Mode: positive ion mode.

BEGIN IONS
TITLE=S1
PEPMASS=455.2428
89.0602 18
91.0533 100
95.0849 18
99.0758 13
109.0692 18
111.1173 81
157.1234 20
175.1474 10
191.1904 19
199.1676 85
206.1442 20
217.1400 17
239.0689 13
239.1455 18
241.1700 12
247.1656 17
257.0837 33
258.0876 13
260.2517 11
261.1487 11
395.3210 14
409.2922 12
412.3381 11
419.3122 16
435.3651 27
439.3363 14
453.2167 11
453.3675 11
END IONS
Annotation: Main product ions: 199.1676 C12H23O2+, 111.1173 C8H15+, 91.0533 C7H7+. Ion C27H35O6+, likely [M+H]+ of C27H34O6; structure open. Class: Benzene and substituted derivatives. Retention time: 448 s.
Candidates for C27H34O6 [M+H]+, with the chance of each: CC(C)C(=O)OCC(C)(C)C(OC(=O)c1ccccc1C(=O)OCc1ccccc1)C(C)C (29%); CCC(OC(=O)c1ccccc1C(=O)OCc1ccccc1)C(C)C(C)(C)OC(=O)C(C)C (11%); CCC(OC(=O)C(C)C)C(C)C(C)(C)OC(=O)c1ccccc1C(=O)OCc1ccccc1 (8%); CC(C)C(=O)OCC(C)(C)C(OC(=O)c1ccc(C(=O)OCc2ccccc2)cc1)C(C)C (5%); CCCC(=O)OCC(C)(C)C(OC(=O)c1ccccc1C(=O)OCc1ccccc1)C(C)C (4%); something else (43%)

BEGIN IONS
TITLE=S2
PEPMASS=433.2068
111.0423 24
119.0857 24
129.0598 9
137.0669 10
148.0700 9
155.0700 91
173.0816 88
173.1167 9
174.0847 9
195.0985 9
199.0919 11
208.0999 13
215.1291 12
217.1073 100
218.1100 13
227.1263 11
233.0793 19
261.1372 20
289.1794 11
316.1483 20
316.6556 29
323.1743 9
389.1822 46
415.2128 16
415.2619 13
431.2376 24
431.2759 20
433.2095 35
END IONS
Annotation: Peaks explained: 389.1822 C18H29O9+, 233.0793 C13H13O4+, 217.1073 C10H17O5+, 173.0816 C8H13O4+, 155.0700 C8H11O3+, 119.0857 C9H11+. Best ion formula, uncertain: C20H33O10+. Retention time: 333 s.

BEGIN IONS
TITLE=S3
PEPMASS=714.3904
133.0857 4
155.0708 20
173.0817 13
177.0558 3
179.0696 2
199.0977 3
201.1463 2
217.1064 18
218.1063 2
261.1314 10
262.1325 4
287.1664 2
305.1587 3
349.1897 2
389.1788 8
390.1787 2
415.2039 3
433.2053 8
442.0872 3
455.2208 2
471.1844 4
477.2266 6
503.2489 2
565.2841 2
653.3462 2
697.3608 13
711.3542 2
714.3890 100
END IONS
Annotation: Losses from the precursor: NH3 to 697.3608. Fragments with one fitting formula: 155.0708 C8H11O3+. Retention time: 273 s.

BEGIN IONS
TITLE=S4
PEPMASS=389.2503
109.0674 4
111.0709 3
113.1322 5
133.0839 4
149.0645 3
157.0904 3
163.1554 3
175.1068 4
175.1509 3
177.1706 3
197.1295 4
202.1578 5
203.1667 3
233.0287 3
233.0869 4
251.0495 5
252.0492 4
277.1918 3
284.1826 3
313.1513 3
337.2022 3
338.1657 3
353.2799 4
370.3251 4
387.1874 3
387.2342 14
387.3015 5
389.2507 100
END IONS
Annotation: Fragments with one fitting formula: 163.1554 C6H19N4O+, 113.1322 C8H17+. Retention time: 465 s.

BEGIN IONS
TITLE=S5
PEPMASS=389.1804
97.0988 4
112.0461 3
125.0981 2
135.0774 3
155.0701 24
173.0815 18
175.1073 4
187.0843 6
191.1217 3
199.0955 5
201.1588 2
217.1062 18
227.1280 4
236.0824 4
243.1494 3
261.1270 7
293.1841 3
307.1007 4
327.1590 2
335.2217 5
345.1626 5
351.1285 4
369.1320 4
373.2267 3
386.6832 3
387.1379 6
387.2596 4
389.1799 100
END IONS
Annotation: Losses from the precursor: C6H10O5 to 227.1280. Retention time: 252 s.

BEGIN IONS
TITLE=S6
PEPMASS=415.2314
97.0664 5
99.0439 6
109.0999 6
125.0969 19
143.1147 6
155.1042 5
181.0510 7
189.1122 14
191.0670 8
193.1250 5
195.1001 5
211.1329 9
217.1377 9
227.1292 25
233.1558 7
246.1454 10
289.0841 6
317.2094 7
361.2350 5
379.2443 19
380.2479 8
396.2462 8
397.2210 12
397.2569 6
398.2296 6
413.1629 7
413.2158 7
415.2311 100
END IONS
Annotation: Best ion formula, uncertain: C21H35O8+. A better scan would help confirm this. Retention time: 270 s.

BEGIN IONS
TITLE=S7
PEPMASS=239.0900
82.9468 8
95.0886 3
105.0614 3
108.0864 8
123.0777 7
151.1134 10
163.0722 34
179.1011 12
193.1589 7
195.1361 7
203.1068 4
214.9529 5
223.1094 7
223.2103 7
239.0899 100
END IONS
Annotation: Best ion formula, uncertain: C10H16NaO5+. A better scan would help confirm this. Retention time: 441 s.

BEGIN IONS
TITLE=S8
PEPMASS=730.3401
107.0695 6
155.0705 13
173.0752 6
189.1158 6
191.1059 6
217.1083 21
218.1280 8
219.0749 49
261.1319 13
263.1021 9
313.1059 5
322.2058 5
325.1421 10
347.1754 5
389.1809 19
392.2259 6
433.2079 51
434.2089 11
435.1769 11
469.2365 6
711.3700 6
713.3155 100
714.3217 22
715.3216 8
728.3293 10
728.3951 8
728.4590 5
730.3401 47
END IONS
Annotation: Tentative formulas, best first: C36H53NNaO13+, score 0.14. Losses from the precursor: NH3 to 713.3155. Fragments with one fitting formula: 107.0695 C4H11O3+. Retention time: 296 s.

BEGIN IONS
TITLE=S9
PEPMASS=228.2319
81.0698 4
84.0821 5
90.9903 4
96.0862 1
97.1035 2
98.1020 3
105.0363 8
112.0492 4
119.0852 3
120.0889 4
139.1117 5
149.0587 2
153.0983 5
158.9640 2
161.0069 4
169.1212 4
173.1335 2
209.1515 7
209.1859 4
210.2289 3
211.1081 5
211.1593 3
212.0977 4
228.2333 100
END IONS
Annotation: Best ion formula, uncertain: C14H30NO+. A better scan would help confirm this. Retention time: 450 s.

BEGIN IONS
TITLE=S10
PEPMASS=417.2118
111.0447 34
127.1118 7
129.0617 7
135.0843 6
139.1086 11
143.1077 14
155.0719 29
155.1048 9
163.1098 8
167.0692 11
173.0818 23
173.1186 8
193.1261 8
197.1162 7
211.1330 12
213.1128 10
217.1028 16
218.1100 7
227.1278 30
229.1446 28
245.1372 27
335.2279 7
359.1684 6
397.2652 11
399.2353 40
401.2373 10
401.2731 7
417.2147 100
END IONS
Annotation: Composition C20H33O9+; not identified further. Another ion of the same compound would help confirm this. Retention time: 285 s.

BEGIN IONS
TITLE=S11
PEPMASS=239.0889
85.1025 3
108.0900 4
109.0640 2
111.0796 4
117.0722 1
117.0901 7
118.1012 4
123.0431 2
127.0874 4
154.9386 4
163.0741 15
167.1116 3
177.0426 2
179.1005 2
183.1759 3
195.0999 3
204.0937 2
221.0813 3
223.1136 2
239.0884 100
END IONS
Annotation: Losses from the precursor: CO2 to 195.0999. Retention time: 393 s.

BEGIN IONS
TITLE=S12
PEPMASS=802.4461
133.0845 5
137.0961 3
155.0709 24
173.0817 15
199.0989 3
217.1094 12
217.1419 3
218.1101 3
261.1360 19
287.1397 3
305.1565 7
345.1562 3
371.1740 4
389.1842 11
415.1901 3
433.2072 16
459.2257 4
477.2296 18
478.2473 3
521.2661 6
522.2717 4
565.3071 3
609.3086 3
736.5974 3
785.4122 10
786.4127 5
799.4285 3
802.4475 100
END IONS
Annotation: Fragments with one fitting formula: 155.0709 C8H11O3+. Retention time: 276 s.

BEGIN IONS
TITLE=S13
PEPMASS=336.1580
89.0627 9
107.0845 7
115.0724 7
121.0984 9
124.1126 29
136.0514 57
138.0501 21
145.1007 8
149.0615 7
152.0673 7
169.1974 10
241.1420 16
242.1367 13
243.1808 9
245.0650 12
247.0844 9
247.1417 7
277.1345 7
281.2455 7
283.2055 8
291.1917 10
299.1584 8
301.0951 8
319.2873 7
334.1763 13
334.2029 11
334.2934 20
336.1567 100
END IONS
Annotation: Fragments with one fitting formula: 145.1007 C11H13+, 124.1126 C8H14N+. Retention time: 312 s.

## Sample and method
Species named by the depositors: Homo sapiens
Mass spectrometer: maXis
Preparation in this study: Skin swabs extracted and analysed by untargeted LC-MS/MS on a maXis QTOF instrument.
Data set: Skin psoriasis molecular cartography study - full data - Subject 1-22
Tags: Skin, Psoriasis
MassIVE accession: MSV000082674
